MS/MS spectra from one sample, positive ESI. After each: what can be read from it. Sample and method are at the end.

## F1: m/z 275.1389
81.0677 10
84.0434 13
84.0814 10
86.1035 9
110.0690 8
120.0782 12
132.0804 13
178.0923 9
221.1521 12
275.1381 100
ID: Ion formula probably C15H19N2O3+. It comes off at 2.3 min.

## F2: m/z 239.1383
84.0801 11 C5H10N+
119.0593 9 C7H7N2+
130.0867 14 C6H12NO2+
133.0785 20
134.0944 23
148.1122 24 C10H14N+
175.1234 42 C11H15N2+
176.1242 10
211.1455 37
221.1272 100 C12H17N2O2+
ID: C12H19N2O3+; most likely C12H18N2O3 as [M+H]+. No structure assigned. It comes off at 2.3 min.

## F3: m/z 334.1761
84.0805 36 C5H10N+
86.0967 100 C5H12N+
112.0863 45 C5H10N3+
120.0779 21
129.0998 28
150.0602 27
219.1359 31
263.1404 47 C17H17N3+•
264.1381 24
334.1802 32
ID: Ion formula probably C17H24N3O4+. The call may need more than this one scan. It comes off at 2.3 min.

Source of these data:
Source: Homo sapiens
Mass spectrometer: maXis
Sample metadata: clinical group: healthy; extract: methanol-water (1:1); method: reverse phase C18, ESI positive, maXis II; material: feces
Project: twin study
